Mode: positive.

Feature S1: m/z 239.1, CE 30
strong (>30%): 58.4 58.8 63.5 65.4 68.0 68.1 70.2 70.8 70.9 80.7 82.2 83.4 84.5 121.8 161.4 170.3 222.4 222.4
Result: Ion formula C10H23O6+; adduct and structure open. A better scan would help confirm this. The spectrum may be mixed. tR 4.6 min.

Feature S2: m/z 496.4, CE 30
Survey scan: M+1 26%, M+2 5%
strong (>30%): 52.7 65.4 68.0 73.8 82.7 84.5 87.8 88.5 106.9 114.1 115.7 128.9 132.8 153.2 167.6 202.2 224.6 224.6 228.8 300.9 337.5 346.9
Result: Ion formula C26H58NO7+; adduct and structure open. A better scan would help confirm this. tR 4.6 min.

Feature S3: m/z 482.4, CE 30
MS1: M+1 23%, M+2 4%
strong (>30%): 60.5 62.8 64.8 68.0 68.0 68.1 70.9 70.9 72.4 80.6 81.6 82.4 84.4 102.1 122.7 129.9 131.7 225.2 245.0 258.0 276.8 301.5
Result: Ion formula C25H56NO7+; adduct and structure open. A better scan would help confirm this. tR 4.8 min.

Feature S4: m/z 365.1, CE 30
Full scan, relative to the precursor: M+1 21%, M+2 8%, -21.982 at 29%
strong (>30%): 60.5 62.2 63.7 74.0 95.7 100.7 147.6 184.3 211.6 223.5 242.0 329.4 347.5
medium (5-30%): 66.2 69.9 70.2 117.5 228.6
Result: Ion formula C20H22NaO5+; adduct and structure open. This ion alone may not settle the call. tR 4.7 min.

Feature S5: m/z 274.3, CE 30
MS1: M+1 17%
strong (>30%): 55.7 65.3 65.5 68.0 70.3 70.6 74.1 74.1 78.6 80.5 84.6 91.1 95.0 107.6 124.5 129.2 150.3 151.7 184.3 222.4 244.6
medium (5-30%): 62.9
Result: Ion formula C16H36NO2+; adduct and structure open. A better scan would help confirm this. tR 4.8 min.

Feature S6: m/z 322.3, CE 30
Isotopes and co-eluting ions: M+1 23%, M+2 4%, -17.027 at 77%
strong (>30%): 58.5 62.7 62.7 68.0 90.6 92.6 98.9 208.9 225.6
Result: Likely siloxane background ion. A better scan would help confirm this. tR 4.6 min.

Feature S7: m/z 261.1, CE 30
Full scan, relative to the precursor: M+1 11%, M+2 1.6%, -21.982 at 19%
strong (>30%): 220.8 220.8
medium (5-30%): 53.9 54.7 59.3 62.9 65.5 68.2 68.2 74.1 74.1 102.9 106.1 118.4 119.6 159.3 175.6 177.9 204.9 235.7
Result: Ion formula C13H18NaO4+; adduct and structure open. This ion alone may not settle the call. tR 4.8 min.

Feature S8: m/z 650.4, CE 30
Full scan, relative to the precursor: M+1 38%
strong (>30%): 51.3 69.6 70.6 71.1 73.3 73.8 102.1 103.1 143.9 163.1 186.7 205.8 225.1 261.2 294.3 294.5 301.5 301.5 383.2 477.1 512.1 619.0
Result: Best ion formula, uncertain: C33H65NO9P+. A better scan would help confirm this. tR 4.6 min.

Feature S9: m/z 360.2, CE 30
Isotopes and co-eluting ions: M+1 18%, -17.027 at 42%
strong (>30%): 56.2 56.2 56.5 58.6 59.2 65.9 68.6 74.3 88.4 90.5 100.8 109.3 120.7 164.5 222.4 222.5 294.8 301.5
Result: Best ion formula, uncertain: C20H26NO5+. A better scan would help confirm this. tR 4.6 min.

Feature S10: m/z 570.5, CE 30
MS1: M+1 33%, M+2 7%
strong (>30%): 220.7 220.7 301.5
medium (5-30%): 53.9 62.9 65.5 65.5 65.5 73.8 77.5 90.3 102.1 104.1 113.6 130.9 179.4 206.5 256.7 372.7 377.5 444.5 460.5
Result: Ion formula C29H64NO9+; adduct and structure open. A better scan would help confirm this. tR 4.6 min.

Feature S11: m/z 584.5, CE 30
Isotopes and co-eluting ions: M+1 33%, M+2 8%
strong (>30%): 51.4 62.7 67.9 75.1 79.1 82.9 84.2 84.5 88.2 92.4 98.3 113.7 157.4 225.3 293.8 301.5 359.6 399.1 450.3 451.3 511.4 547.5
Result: Best ion formula, uncertain: C30H66NO9+. A better scan would help confirm this. tR 4.6 min.

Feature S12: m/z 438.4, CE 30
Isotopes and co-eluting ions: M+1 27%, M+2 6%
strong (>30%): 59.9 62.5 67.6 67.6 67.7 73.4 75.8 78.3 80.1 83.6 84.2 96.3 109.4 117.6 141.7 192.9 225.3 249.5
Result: Ion formula C23H52NO6+; adduct and structure open. A better scan would help confirm this. tR 4.7 min.

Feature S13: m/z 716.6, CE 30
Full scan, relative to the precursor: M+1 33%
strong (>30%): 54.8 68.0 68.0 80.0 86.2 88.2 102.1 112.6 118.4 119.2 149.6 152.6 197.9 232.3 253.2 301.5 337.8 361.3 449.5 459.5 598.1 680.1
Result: Best ion formula, uncertain: C36H78NO12+. A better scan would help confirm this. tR 4.5 min.

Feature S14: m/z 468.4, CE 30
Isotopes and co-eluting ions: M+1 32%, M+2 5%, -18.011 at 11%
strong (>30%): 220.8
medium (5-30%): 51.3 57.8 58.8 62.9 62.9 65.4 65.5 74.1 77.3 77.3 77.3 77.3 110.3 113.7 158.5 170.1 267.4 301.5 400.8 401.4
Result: Ion formula C24H54NO7+; adduct and structure open. A better scan would help confirm this. tR 4.6 min.

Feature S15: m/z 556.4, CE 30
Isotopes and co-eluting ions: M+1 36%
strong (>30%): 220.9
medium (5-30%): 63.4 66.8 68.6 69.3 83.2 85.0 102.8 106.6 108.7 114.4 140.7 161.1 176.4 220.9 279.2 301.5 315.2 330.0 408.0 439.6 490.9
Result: Ion formula C28H62NO9+; adduct and structure open. A better scan would help confirm this. tR 4.8 min.

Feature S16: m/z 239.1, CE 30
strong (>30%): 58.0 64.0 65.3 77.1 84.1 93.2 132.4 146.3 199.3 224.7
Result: Ion formula C10H23O6+; adduct and structure open. A better scan would help confirm this. The spectrum may be mixed. tR 4.5 min.

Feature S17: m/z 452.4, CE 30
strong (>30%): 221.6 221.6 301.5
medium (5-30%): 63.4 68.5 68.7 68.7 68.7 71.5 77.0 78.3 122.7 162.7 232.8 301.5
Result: Ion formula C24H54NO6+; adduct and structure open. A better scan would help confirm this. The spectrum may be mixed. tR 4.7 min.

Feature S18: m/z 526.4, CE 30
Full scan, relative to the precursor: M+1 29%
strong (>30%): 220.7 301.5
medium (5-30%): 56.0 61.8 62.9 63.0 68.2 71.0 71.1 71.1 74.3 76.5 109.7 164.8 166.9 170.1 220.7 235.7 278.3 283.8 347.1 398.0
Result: Ion formula C27H60NO8+; adduct and structure open. A better scan would help confirm this. tR 4.6 min.

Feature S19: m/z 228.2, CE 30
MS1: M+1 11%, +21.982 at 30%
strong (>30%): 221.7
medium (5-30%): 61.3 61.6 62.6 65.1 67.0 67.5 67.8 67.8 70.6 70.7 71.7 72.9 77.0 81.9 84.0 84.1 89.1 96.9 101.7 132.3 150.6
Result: Ion formula C13H26NO2+; adduct and structure open. A better scan would help confirm this. tR 4.7 min.

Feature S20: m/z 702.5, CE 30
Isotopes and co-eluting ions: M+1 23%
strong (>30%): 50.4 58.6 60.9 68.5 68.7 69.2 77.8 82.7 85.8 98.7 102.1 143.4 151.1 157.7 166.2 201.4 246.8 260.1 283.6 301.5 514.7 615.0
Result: Best ion formula, uncertain: C35H76NO12+. A better scan would help confirm this. tR 4.6 min.

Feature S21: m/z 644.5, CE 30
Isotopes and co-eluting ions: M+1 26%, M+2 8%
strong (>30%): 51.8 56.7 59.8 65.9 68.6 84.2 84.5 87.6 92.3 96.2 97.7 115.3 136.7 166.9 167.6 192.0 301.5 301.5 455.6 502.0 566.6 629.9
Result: Ion formula C32H70NO11+; adduct and structure open. A better scan would help confirm this. tR 4.5 min.

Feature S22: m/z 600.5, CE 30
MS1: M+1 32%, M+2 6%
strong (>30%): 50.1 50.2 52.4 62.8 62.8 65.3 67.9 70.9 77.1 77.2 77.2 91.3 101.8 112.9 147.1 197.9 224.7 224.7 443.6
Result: Ion formula C30H66NO10+; adduct and structure open. A better scan would help confirm this. tR 4.7 min.

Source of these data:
Acquired on: Thermo Q Exactive HF-X Orbitrap
Sample: run type: pooled QC; method: reversed phase C30, polarity switching; sample source: Plasma VLDL Fraction; chromatography: Reversed phase; Thermo Accucore C30 (150 x 2.1 mm, 2.6 µm); material: Blood (plasma)
Data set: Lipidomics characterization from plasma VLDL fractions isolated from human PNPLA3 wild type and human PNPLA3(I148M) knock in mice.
